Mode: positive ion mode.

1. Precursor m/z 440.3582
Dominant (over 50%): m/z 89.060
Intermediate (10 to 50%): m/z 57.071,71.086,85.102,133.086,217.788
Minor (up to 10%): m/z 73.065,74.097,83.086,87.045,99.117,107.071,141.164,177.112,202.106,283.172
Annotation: [M+NH4]+ of C22H46O7; a weak lead is CCCCCCCCCCOCCOCCOCCOCCOCCOCCO or something close to it. Likely class: Organooxygen compounds. RT = 9.9 min.
Peaks: 177.112 = C8H17O4+; 141.164 = C10H21+; 133.086 = C6H13O3+; 89.060 = C4H9O2+; 85.102 = C6H13+; 73.065 = C4H9O+; 71.086 = C5H11+; 57.071 = C4H9+
Structure candidates for C22H46O7 [M+NH4]+, most likely first: CCCCCCCCCCOCCOCCOCCOCCOCCOCCO 0.63; CC(C)CCCCCCCOCCOCCOCCOCCOCCOCCO 0.06; other 0.31

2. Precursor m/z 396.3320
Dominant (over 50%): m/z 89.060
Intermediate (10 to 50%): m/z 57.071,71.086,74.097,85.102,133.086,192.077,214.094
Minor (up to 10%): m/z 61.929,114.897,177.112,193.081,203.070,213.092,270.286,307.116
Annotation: [M+NH4]+ of C20H42O6; a weak lead is 2-[2-[2-[2-(2-decoxyethoxy)ethoxy]ethoxy]ethoxy]ethanol, CCCCCCCCCCOCCOCCOCCOCCOCCO or something close to it. Likely class: Organooxygen compounds. RT = 10.0 min.
Peaks: 177.112 = C8H17O4+; 133.086 = C6H13O3+; 89.060 = C4H9O2+; 85.102 = C6H13+; 71.086 = C5H11+; 57.071 = C4H9+
Structure candidates for C20H42O6 [M+NH4]+, most likely first: 2-[2-[2-[2-(2-decoxyethoxy)ethoxy]ethoxy]ethoxy]ethanol, CCCCCCCCCCOCCOCCOCCOCCOCCO 0.61; other 0.39

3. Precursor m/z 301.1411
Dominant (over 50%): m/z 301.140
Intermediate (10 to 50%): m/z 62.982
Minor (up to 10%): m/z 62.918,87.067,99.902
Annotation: Best ion formula, uncertain: C16H22NaO4+. RT = 10.3 min

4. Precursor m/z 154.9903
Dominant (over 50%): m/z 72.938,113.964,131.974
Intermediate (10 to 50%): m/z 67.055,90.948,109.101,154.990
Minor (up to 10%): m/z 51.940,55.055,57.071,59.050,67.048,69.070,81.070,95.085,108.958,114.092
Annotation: Reads as inorganic or metal-containing ion. RT = 9.8 min

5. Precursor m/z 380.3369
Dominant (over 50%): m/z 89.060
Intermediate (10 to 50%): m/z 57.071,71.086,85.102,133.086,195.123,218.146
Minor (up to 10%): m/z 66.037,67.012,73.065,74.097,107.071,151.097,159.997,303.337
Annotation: Likely 3,6,9,12-Tetraoxatetracosan-1-ol, CCCCCCCCCCCCOCCOCCOCCOCCO or a close isomer (C20H42O5, [M+NH4]+). Likely class: Organooxygen compounds. RT = 10.6 min.
Peaks: 195.123 = C8H19O5+ (loss of C12H27N); 151.097 = C6H15O4+; 107.071 = C4H11O3+; 85.102 = C6H13+; 73.065 = C4H9O+; 71.086 = C5H11+; 57.071 = C4H9+
Structure candidates for C20H42O5 [M+NH4]+, most likely first: 3,6,9,12-Tetraoxatetracosan-1-ol, CCCCCCCCCCCCOCCOCCOCCOCCO 0.79; 2-[2-[2-[2-(5-methylundecoxy)ethoxy]ethoxy]ethoxy]ethanol, CCCCCCC(C)CCCCOCCOCCOCCOCCO 0.05; other 0.16

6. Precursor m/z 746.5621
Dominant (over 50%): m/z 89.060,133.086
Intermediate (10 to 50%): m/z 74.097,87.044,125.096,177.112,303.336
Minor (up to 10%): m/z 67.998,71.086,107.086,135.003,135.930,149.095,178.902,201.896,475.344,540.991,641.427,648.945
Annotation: Likely formula C37H76O13 ([M+NH4]+, ion C37H80NO13+). Likely class: Organooxygen compounds. RT = 10.6 min.
Peaks: 177.112 = C8H17O4+; 149.095 = C10H13O+; 133.086 = C6H13O3+; 125.096 = C8H13O+; 107.086 = C8H11+; 89.060 = C4H9O2+; 87.044 = C4H7O2+; 71.086 = C5H11+
Structure candidates for C37H76O13 [M+NH4]+, most likely first: CCCCCCCCCCCCCOCCOCCOCCOCCOCCOCCOCCOCCOCCOCCOCCOCCO 0.46; CC(C)CCCCCCCCCCOCCOCCOCCOCCOCCOCCOCCOCCOCCOCCOCCOCCO 0.04; other 0.50

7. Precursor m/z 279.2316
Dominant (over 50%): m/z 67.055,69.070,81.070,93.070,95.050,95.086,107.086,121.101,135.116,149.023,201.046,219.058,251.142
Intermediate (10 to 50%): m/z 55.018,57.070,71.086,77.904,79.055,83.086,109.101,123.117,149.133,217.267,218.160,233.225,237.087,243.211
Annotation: Ion formula C18H31O2+; adduct and structure open. RT = 10.4 min.
Peaks: 243.211 = C18H27+ (loss of 2 H2O); 149.133 = C11H17+ (loss of C7H14O2); 135.116 = C10H15+ (loss of C8H16O2); 123.117 = C9H15+ (loss of C9H16O2); 121.101 = C9H13+ (loss of C9H18O2); 109.101 = C8H13+ (loss of C10H18O2); 107.086 = C8H11+ (loss of C10H20O2); 95.086 = C7H11+ (loss of C11H20O2); 95.050 = C6H7O+ (loss of C12H24O); 93.070 = C7H9+ (loss of C11H22O2); 83.086 = C6H11+ (loss of C12H20O2); 81.070 = C6H9+ (loss of C12H22O2); 79.055 = C6H7+; 71.086 = C5H11+; 69.070 = C5H9+; 67.055 = C5H7+; 57.070 = C4H9+; 55.018 = C3H3O+

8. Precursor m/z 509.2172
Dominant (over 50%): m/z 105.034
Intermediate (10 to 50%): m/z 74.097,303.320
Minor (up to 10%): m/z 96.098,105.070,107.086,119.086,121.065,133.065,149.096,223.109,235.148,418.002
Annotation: Small ions: 149.096 C10H13O+, 121.065 C8H9O+, 119.086 C9H11+, 105.070 C8H9+, 74.097 C4H12N+. RT = 9.7 min

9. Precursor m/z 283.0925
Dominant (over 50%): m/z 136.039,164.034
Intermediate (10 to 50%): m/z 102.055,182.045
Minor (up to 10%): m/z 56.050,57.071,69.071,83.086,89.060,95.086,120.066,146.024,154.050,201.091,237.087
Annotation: [M+H]+ of C12H14N2O6; a weak lead is N-(3-formamido-2-hydroxybenzoyl)-l-threonine, CC(O)C(NC(=O)c1cccc(NC=O)c1O)C(=O)O or something close to it. Likely class: Benzene and substituted derivatives. RT = 9.9 min.
Peaks: 237.087 = C11H13N2O4+ (loss of CH2O2); 182.045 = C8H8NO4+ (loss of C4H7NO2); 164.034 = C8H6NO3+ (loss of C4H9NO3); 154.050 = C7H8NO3+ (loss of C5H7NO3); 136.039 = C7H6NO2+ (loss of C5H9NO4); 120.066 = C4H10NO3+ (loss of C8H5NO3); 102.055 = C4H8NO2+ (loss of C8H7NO4)
Structure candidates for C12H14N2O6 [M+H]+, most likely first: N-(3-formamido-2-hydroxybenzoyl)-l-threonine, CC(O)C(NC(=O)c1cccc(NC=O)c1O)C(=O)O 0.29; COC(=O)C(CO)NC(=O)c1cccc(NC=O)c1O 0.05; CC(OC(=O)c1cccc(NC=O)c1O)C(N)C(=O)O (in silico) 0.04; other 0.62

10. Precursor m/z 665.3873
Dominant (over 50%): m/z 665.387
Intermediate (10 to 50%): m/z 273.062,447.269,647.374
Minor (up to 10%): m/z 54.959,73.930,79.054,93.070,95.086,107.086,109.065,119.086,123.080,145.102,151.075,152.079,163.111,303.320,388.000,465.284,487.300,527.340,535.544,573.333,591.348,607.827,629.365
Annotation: Ion formula C34H58NaO11+; adduct and structure open. RT = 10.1 min

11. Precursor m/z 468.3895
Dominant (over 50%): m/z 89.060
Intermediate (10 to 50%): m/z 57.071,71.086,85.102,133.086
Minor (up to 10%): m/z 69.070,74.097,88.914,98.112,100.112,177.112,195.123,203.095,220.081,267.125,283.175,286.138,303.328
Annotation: [M+NH4]+ of C24H50O7; a weak lead is Hexaethylene glycol monododecyl ether, CCCCCCCCCCCCOCCOCCOCCOCCOCCOCCO or something close to it. Likely class: Organooxygen compounds. RT = 10.5 min.
Peaks: 283.175 = C12H27O7+ (loss of C12H27N); 85.102 = C6H13+; 71.086 = C5H11+; 69.070 = C5H9+; 57.071 = C4H9+
Structure candidates for C24H50O7 [M+NH4]+, most likely first: Hexaethylene glycol monododecyl ether, CCCCCCCCCCCCOCCOCCOCCOCCOCCOCCO 0.54; other 0.46

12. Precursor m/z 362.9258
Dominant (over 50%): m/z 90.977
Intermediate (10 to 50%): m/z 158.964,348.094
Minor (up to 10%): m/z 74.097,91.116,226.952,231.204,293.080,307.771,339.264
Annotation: Probably not a sample metabolite as such: salt cluster ion, C5H5O10Na6+. RT = 10.1 min

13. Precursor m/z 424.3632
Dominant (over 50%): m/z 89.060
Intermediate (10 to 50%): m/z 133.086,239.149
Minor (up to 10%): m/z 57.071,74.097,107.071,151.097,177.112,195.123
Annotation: Likely Laureth-5, CCCCCCCCCCCCOCCOCCOCCOCCOCCO or a close isomer (C22H46O6, [M+NH4]+). Likely class: Organooxygen compounds. RT = 10.4 min.
Peaks: 239.149 = C10H23O6+ (loss of C12H27N); 151.097 = C6H15O4+
Structure candidates for C22H46O6 [M+NH4]+, most likely first: Laureth-5, CCCCCCCCCCCCOCCOCCOCCOCCOCCO 0.49; CCCCCCCCCCC(C)OCCOCCOCCOCCOCCO 0.17; CCCCCCCCCC(CC)OCCOCCOCCOCCOCCO 0.09; CCCCCCCC(CCCC)OCCOCCOCCOCCOCCO 0.04; other 0.21

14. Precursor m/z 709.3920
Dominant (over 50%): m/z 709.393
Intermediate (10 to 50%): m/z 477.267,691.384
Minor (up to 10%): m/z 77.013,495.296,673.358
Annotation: Best ion formula, uncertain: C39H58NaO10+. RT = 10.1 min.
Peaks: 709.393 = C39H58NaO10+ (precursor); 691.384 = C39H56NaO9+ (loss of H2O); 495.296 = C27H43O8+; 477.267 = C21H42NaO10+

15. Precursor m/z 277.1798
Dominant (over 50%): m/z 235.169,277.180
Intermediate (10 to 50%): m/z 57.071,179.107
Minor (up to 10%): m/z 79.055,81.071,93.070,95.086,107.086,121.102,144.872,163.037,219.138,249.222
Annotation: [M+H]+ of C17H24O3; a weak lead is (2,6-ditert-butyl-4-formylphenyl) acetate, CC(=O)Oc1c(C(C)(C)C)cc(C=O)cc1C(C)(C)C or something close to it. RT = 10.1 min.
Peaks: 277.180 = C17H25O3+ (precursor); 235.169 = C15H23O2+ (loss of C2H2O); 179.107 = C11H15O2+ (loss of C6H10O); 95.086 = C7H11+ (loss of C10H14O3); 81.071 = C6H9+ (loss of C11H16O3); 57.071 = C4H9+
Structure candidates for C17H24O3 [M+H]+, most likely first: (2,6-ditert-butyl-4-formylphenyl) acetate, CC(=O)Oc1c(C(C)(C)C)cc(C=O)cc1C(C)(C)C 0.28; (2,4-ditert-butyl-6-formylphenyl) acetate, CC(=O)Oc1c(C=O)cc(C(C)(C)C)cc1C(C)(C)C 0.05; (3,6-ditert-butyl-2-formylphenyl) acetate, CC(=O)Oc1c(C(C)(C)C)ccc(C(C)(C)C)c1C=O 0.03; CC(=O)OC=C1C=C(C(C)(C)C)C(=O)C(C(C)(C)C)=C1 0.03; other 0.61

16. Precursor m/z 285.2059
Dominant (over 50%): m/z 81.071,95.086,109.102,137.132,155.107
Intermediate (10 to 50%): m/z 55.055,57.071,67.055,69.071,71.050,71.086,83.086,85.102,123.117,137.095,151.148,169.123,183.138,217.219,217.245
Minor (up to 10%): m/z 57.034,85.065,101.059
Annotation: Likely formula C16H28O4 ([M+H]+, ion C16H29O4+). RT = 10.4 min.
Peaks: 183.138 = C11H19O2+ (loss of C5H10O2); 169.123 = C10H17O2+ (loss of C6H12O2); 155.107 = C9H15O2+ (loss of C7H14O2); 151.148 = C11H19+ (loss of C5H10O4); 137.132 = C10H17+ (loss of C6H12O4); 137.095 = C9H13O+ (loss of C7H16O3); 123.117 = C9H15+ (loss of C7H14O4); 109.102 = C8H13+ (loss of C8H16O4); 101.059 = C5H9O2+ (loss of C11H20O2); 95.086 = C7H11+ (loss of C9H18O4); 85.102 = C6H13+; 85.065 = C5H9O+; 83.086 = C6H11+; 81.071 = C6H9+; 71.086 = C5H11+; 71.050 = C4H7O+; 69.071 = C5H9+; 67.055 = C5H7+; 57.071 = C4H9+; 57.034 = C3H5O+; 55.055 = C4H7+

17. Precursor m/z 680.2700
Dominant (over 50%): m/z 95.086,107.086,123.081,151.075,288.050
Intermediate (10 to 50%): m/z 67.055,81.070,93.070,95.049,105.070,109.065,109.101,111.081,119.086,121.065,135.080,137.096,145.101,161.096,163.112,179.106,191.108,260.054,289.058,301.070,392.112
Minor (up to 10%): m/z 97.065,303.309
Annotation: Likely formula C36H41NO12 ([M+H]+, ion C36H42NO12+). Likely class: Naphthofurans. RT = 10.5 min.
Peaks: 301.070 = C16H13O6+; 289.058 = C14H11NO6+•; 288.050 = C14H10NO6+; 191.108 = C12H15O2+; 179.106 = C11H15O2+; 163.112 = C11H15O+; 161.096 = C11H13O+; 151.075 = C9H11O2+; 145.101 = C11H13+; 137.096 = C9H13O+; 135.080 = C9H11O+; 123.081 = C8H11O+; 121.065 = C8H9O+; 119.086 = C9H11+; 111.081 = C7H11O+; 109.101 = C8H13+; 109.065 = C7H9O+; 107.086 = C8H11+; 105.070 = C8H9+; 97.065 = C6H9O+; 95.086 = C7H11+; 95.049 = C6H7O+; 93.070 = C7H9+; 81.070 = C6H9+; 67.055 = C5H7+

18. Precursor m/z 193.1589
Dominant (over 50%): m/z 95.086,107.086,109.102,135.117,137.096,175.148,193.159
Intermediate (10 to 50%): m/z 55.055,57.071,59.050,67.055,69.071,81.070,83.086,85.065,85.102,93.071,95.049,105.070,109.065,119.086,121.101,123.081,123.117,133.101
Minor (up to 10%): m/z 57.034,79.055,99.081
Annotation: Likely formula C13H20O ([M+H]+, ion C13H21O+). RT = 9.9 min.
Peaks: 193.159 = C13H21O+ (precursor); 175.148 = C13H19+ (loss of H2O); 137.096 = C9H13O+ (loss of C4H8); 135.117 = C10H15+ (loss of C3H6O); 133.101 = C10H13+ (loss of C3H8O); 123.117 = C9H15+ (loss of C4H6O); 123.081 = C8H11O+ (loss of C5H10); 121.101 = C9H13+ (loss of C4H8O); 119.086 = C9H11+ (loss of C4H10O); 109.102 = C8H13+ (loss of C5H8O); 109.065 = C7H9O+ (loss of C6H12); 107.086 = C8H11+ (loss of C5H10O); 105.070 = C8H9+ (loss of C5H12O); 99.081 = C6H11O+ (loss of C7H10); 95.086 = C7H11+ (loss of C6H10O); 95.049 = C6H7O+ (loss of C7H14); 93.071 = C7H9+ (loss of C6H12O); 85.102 = C6H13+ (loss of C7H8O); 85.065 = C5H9O+ (loss of C8H12); 83.086 = C6H11+ (loss of C7H10O); 81.070 = C6H9+ (loss of C7H12O); 79.055 = C6H7+ (loss of C7H14O); 69.071 = C5H9+ (loss of C8H12O); 67.055 = C5H7+ (loss of C8H14O); 59.050 = C3H7O+ (loss of C10H14); 57.071 = C4H9+ (loss of C9H12O); 57.034 = C3H5O+ (loss of C10H16); 55.055 = C4H7+ (loss of C9H14O)
Structure candidates for C13H20O [M+H]+, most likely first: beta-ionone, CC(=O)C=CC1=C(C)CCCC1(C)C 0.29; 2-methyl-3-(2,6,6-trimethylcyclohex-2-en-1-yl)prop-2-enal, CC(C=O)=CC1C(C)=CCCC1(C)C 0.04; 3a,6-dimethyl-6a-propan-2-yl-3,4-dihydro-1H-pentalen-2-one, CC1=CCC2(C)CC(=O)CC12C(C)C 0.04; CC(C)=C1CCC2(C)CC(=O)CC12C 0.03; other 0.60

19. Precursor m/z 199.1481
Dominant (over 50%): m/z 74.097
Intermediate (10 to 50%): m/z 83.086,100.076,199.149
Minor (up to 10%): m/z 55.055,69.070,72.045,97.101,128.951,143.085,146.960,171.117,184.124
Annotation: Best ion formula, uncertain: C15H19+. Much of the strong signal is not assigned to this ion. RT = 9.8 min

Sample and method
Instrument: Q Exactive HF
Preparation in this study: Natural product standards at 5 ug/mL; DDA LC-MS/MS on Q Exactive HF with stepped normalized collision energy 20-30-40.
This injection: dose: 5 ug/mL; material: natural product standards; run type: standard; method: DDA, stepped NCE 20-30-40, Q Exactive HF
Dataset: CMFI Mass Spec Seminar Test Data
Keywords: Natural Products
Accession: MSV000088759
